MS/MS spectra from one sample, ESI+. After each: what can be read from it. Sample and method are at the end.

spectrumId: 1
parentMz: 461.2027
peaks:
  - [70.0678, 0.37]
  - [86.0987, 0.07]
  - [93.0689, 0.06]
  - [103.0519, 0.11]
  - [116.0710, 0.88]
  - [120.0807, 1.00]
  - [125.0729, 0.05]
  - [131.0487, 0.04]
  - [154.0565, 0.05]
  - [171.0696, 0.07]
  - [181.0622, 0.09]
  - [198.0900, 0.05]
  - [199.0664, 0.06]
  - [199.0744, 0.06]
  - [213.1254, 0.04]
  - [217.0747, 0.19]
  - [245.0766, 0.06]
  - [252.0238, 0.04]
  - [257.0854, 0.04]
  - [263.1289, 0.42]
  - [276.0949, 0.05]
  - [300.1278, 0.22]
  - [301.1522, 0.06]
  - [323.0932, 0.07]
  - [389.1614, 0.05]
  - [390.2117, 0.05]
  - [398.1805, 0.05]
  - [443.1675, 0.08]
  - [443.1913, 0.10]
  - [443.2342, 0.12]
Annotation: Tentative formulas, best first: C22H29N4O7+ (77% of fragment height). By mass alone: 120.0807 C8H10N+, 116.0710 C5H10NO2+. Commonly read as 120.0807 (phenylalanine immonium), though other structures fit. Retention 667 s.

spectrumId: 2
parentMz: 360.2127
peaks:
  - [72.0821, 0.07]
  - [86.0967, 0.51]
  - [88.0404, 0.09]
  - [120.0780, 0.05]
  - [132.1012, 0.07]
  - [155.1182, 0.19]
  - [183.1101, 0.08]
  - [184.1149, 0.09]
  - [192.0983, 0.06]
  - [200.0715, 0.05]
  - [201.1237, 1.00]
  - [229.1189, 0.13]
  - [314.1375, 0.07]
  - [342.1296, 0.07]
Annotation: Tentatively Asp-Ile-Ile, CCC(C)C(NC(=O)C(NC(=O)C(N)CC(=O)O)C(C)CC)C(=O)O or a related isomer (C16H29N3O6, [M+H]+). Retention 668 s.
Peaks: 72.0821 C4H10N+; 86.0967 C5H12N+; 88.0404 C3H6NO2+; 132.1012 C6H14NO2+; 155.1182 C8H15N2O+; 192.0983 C6H14N3O4+; 201.1237 C9H17N2O3+; 229.1189 C10H17N2O4+

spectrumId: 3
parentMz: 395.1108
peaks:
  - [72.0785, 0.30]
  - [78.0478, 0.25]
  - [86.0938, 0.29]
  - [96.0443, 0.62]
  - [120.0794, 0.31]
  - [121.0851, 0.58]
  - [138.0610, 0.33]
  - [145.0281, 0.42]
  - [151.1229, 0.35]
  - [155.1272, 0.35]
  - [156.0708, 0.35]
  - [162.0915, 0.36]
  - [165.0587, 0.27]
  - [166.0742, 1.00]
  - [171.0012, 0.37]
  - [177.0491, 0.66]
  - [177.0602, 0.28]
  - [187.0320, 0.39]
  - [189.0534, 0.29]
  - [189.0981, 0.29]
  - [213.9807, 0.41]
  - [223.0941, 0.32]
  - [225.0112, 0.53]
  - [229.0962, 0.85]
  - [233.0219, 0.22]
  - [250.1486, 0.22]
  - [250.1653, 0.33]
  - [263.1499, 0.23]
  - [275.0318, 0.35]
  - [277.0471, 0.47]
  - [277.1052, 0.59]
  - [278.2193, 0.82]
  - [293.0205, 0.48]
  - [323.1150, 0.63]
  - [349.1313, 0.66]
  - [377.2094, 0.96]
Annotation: By mass alone: 151.1229 C9H15N2+, 121.0851 C5H13O3+. Retention 670 s.

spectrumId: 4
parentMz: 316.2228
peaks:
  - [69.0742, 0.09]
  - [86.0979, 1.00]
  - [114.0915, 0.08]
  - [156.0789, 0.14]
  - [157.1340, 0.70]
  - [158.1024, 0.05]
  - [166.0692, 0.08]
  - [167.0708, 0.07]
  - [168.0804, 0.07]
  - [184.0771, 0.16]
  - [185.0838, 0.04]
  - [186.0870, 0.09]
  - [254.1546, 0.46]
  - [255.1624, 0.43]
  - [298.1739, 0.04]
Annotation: Best ion formula, uncertain: C15H30N3O4+. Retention 671 s.

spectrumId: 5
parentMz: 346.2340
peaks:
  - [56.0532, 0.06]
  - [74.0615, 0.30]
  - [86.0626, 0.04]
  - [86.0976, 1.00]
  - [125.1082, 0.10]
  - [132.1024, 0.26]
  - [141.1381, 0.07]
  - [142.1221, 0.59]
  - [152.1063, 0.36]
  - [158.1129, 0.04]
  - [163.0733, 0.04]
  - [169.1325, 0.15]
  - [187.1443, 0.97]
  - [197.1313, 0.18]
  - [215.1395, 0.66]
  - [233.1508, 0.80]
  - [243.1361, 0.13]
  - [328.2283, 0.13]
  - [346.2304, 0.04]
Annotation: Tentatively Thr-Leu-Ile, CCC(C)C(NC(=O)C(CC(C)C)NC(=O)C(N)C(C)O)C(=O)O or a related isomer (C16H31N3O5, [M+H]+). Class: Polypeptides. Retention 671 s.
Peaks: 86.0976 C5H12N+; 125.1082 C7H13N2+; 132.1024 C6H14NO2+; 141.1381 C8H17N2+; 142.1221 C8H16NO+; 152.1063 C9H14NO+; 169.1325 C9H17N2O+; 187.1443 C9H19N2O2+; 197.1313 C15H17+; 215.1395 C10H19N2O3+; 233.1508 C10H21N2O4+; 346.2304 C16H32N3O5+ (precursor)
Possible structures for C16H31N3O5 [M+H]+ (probability): Thr-Ile-Ile, CCC(C)C(NC(=O)C(NC(=O)C(N)C(C)O)C(C)CC)C(=O)O: 0.13; Thr-Ile-Leu, CCC(C)C(NC(=O)C(N)C(C)O)C(=O)NC(CC(C)C)C(=O)O: 0.07; Thr-Leu-Ile, CCC(C)C(NC(=O)C(CC(C)C)NC(=O)C(N)C(C)O)C(=O)O: 0.05; none of these: 0.75

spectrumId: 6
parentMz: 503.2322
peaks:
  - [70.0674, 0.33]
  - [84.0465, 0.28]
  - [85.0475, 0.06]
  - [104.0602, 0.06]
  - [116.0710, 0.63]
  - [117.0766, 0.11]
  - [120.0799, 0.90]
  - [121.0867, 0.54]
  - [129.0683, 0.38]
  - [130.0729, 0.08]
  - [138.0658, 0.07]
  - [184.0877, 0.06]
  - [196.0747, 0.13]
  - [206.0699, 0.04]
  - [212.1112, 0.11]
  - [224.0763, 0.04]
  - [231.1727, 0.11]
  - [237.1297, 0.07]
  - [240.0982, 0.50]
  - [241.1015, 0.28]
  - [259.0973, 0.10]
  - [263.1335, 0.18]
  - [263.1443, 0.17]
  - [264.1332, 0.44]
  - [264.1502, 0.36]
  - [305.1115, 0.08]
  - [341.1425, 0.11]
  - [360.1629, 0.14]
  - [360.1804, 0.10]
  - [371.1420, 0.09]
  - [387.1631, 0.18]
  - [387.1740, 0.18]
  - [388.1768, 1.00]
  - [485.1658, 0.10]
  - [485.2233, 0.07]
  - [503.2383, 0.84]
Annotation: C24H32N5O7+; most likely C24H31N5O7 as [M+H]+. No structure assigned. The selected precursor is its M+1 isotope peak. Retention 672 s.

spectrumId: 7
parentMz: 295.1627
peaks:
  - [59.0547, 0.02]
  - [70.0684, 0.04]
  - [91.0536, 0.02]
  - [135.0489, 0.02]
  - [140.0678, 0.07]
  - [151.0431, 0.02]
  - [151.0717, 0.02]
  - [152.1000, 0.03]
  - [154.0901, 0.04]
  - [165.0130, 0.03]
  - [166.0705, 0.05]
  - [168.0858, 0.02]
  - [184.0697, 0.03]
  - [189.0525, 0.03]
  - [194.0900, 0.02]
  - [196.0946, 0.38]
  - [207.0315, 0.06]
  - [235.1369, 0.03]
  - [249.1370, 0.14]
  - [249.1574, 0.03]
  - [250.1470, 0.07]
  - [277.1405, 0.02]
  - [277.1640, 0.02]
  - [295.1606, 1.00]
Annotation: Best ion formula, uncertain: C13H24N2NaO4+. Retention 673 s.
Peaks: 91.0536 C7H7+; 140.0678 C5H11NNaO2+; 151.0717 C4H11N2O4+; 196.0946 C8H15NNaO3+ (loss of C5H9NO); 249.1574 C12H22N2NaO2+ (loss of CH2O2); 295.1606 C13H24N2NaO4+ (precursor)

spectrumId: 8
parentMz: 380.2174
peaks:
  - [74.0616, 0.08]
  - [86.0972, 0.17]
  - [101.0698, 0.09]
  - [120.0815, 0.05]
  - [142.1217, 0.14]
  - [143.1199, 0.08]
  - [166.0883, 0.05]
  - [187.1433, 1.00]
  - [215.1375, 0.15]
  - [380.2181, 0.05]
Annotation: Tentatively Thr-Ile-Phe, CCC(C)C(NC(=O)C(N)C(C)O)C(=O)NC(Cc1ccccc1)C(=O)O or a related isomer (C19H29N3O5, [M+H]+). Class: Polypeptides. Retention 673 s.
Peaks: 86.0972 C5H12N+; 101.0698 C4H9N2O+; 120.0815 C8H10N+; 142.1217 C8H16NO+; 187.1433 C9H19N2O2+; 215.1375 C10H19N2O3+; 380.2181 C19H30N3O5+ (precursor)
Possible structures for C19H29N3O5 [M+H]+ (probability): Thr-Ile-Phe, CCC(C)C(NC(=O)C(N)C(C)O)C(=O)NC(Cc1ccccc1)C(=O)O: 0.43; Thr-Leu-Phe, CC(C)CC(NC(=O)C(N)C(C)O)C(=O)NC(Cc1ccccc1)C(=O)O: 0.07; none of these: 0.50

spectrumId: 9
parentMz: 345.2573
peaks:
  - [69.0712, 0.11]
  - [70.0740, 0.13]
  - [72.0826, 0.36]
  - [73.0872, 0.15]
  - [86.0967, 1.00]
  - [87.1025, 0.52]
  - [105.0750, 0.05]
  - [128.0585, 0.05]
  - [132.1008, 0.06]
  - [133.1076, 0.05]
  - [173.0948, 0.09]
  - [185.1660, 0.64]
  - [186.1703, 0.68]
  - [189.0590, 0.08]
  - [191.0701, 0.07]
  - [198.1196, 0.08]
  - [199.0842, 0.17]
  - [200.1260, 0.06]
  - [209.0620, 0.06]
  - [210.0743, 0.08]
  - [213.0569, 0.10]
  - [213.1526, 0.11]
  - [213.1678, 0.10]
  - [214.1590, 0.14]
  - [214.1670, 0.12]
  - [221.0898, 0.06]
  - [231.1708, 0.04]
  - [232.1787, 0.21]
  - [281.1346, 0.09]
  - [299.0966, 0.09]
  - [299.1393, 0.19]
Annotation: By mass alone: 86.0967 C5H12N+, 69.0712 C5H9+. Commonly read as 86.0967 (leucine or isoleucine immonium), though other structures fit. Retention 674 s.

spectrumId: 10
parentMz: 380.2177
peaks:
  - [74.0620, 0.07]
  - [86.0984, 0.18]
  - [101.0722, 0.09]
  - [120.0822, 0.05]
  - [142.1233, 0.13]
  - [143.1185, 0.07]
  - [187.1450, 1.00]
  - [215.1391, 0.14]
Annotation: Tentatively Thr-Ile-Phe, CCC(C)C(NC(=O)C(N)C(C)O)C(=O)NC(Cc1ccccc1)C(=O)O or a related isomer (C19H29N3O5, [M+H]+). Class: Polypeptides. Retention 674 s.
Peaks: 101.0722 C4H9N2O+; 120.0822 C8H10N+; 142.1233 C8H16NO+; 143.1185 C7H15N2O+; 187.1450 C9H19N2O2+; 215.1391 C10H19N2O3+
Possible structures for C19H29N3O5 [M+H]+ (probability): Thr-Ile-Phe, CCC(C)C(NC(=O)C(N)C(C)O)C(=O)NC(Cc1ccccc1)C(=O)O: 0.43; Thr-Leu-Phe, CC(C)CC(NC(=O)C(N)C(C)O)C(=O)NC(Cc1ccccc1)C(=O)O: 0.07; none of these: 0.50

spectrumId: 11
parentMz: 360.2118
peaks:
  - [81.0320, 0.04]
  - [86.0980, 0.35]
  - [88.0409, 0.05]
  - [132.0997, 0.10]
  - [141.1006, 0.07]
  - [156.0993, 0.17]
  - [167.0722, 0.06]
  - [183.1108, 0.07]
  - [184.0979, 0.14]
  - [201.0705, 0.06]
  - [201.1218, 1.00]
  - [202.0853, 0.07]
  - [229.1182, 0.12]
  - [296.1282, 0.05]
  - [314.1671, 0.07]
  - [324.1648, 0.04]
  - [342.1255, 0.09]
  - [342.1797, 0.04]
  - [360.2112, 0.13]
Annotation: Composition C16H30N3O6+; not identified further. This scan alone may not settle the call. Retention 675 s.

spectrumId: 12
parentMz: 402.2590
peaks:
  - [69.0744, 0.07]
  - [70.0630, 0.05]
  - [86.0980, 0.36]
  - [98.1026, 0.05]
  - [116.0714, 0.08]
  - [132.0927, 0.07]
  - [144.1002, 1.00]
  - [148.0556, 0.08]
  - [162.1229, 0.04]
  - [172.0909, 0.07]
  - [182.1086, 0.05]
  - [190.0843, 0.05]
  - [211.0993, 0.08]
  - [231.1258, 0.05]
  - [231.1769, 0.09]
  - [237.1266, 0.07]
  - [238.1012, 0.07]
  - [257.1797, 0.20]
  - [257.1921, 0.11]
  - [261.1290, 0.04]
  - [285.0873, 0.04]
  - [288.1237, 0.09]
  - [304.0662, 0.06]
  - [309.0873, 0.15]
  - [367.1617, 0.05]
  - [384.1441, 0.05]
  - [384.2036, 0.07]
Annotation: Composition C19H36N3O6+; not identified further. This scan alone may not settle the call. Some main peaks are unassigned, so the spectrum may be mixed. Retention 675 s.

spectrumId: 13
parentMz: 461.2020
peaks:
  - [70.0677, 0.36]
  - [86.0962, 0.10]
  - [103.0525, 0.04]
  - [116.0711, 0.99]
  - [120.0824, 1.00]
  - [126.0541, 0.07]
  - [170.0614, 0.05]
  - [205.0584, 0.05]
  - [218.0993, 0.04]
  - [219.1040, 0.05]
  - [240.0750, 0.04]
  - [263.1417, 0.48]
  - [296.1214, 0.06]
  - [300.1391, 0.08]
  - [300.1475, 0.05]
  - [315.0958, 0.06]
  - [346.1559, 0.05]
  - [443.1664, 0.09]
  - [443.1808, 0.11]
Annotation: Best ion formula, uncertain: C22H29N4O7+. Retention 675 s.
Peaks: 86.0962 C5H12N+; 116.0711 C5H10NO2+; 126.0541 C6H8NO2+; 170.0614 C11H8NO+; 300.1391 C21H18NO+; 346.1559 C21H20N3O2+

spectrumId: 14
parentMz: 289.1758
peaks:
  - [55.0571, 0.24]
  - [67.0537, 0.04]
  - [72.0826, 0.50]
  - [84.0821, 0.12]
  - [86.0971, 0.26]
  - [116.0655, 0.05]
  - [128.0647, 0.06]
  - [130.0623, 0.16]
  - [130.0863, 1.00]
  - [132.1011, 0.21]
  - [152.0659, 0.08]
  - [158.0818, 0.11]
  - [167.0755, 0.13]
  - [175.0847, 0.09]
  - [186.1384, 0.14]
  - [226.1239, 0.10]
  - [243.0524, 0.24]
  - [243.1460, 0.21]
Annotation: Mass differences fit C8H13NO5 to 86.0971. By mass alone: 86.0971 C5H12N+, 84.0821 C5H10N+. Commonly read as 86.0971 (leucine or isoleucine immonium), though other structures fit. Retention 676 s.

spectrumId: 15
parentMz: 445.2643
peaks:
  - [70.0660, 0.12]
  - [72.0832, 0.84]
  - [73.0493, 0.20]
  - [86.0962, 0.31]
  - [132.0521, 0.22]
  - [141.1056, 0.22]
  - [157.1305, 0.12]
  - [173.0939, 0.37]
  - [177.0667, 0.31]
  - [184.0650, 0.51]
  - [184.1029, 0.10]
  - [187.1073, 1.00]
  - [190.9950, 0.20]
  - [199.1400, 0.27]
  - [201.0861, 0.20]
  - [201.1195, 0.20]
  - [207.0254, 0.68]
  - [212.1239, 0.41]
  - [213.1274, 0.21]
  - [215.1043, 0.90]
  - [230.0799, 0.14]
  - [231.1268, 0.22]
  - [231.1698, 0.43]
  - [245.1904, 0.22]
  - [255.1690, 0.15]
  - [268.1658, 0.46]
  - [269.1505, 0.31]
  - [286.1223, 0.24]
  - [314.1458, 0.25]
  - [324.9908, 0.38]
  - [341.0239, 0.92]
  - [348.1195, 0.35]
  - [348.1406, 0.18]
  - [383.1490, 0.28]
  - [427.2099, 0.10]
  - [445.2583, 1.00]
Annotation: Best ion formula, uncertain: C20H37N4O7+. This ion alone may not settle the call. Retention 677 s.
Peaks: 70.0660 C4H8N+; 86.0962 C5H12N+; 177.0667 C9H9N2O2+; 187.1073 C8H15N2O3+; 190.9950 C4H3N2O7+; 201.0861 C8H13N2O4+; 207.0254 C5H7N2O7+; 212.1239 C6H18N3O5+; 213.1274 C15H17O+; 215.1043 C9H15N2O4+; 231.1698 C11H23N2O3+; 245.1904 C17H25O+; 255.1690 C13H23N2O3+; 268.1658 C13H22N3O3+; 269.1505 C13H21N2O4+

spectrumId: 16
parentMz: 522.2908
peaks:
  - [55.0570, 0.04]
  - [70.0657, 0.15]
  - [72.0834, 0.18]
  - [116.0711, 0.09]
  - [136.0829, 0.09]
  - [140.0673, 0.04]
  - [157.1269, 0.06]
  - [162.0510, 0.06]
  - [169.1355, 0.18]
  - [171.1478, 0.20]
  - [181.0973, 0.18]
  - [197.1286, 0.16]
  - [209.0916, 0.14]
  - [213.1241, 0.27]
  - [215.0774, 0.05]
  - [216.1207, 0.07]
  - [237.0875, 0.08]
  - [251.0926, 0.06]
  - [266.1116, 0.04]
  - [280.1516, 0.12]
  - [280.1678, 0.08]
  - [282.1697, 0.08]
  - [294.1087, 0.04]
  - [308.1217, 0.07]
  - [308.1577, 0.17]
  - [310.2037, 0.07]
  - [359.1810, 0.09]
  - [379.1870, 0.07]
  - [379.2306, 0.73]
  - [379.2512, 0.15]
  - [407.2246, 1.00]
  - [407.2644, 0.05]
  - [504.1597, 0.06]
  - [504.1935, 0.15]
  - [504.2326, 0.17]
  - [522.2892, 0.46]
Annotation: C25H40N5O7+; most likely C25H39N5O7 as [M+H]+. No structure assigned. This scan alone may not settle the call. Retention 682 s.
Peaks: 70.0657 C4H8N+; 116.0711 C5H10NO2+; 162.0510 C4H8N3O4+; 181.0973 C9H13N2O2+; 197.1286 C10H17N2O2+; 209.0916 C10H13N2O3+; 213.1241 C10H17N2O3+; 215.0774 C7H11N4O4+; 237.0875 C11H13N2O4+; 280.1516 C10H22N3O6+; 294.1087 C13H16N3O5+; 308.1217 C9H18N5O7+; 308.1577 C10H22N5O6+; 359.1810 C16H27N2O7+; 379.1870 C19H27N2O6+; 407.2644 C21H35N4O4+; 522.2892 C25H40N5O7+ (precursor)
Possible structures for C25H39N5O7 [M+H]+ (probability): CC(C)C(NC(=O)C1CCCN1C(=O)C1CCC(=O)N1)C(=O)NC(C(=O)N1CCCC1C(=O)O)C(C)C (in silico): 0.10; none of these: 0.90

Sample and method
Source given for the study: vinegar
Instrument: Agilent 5977B,  TripleTOF5600
Material: commercial vinegar
Project: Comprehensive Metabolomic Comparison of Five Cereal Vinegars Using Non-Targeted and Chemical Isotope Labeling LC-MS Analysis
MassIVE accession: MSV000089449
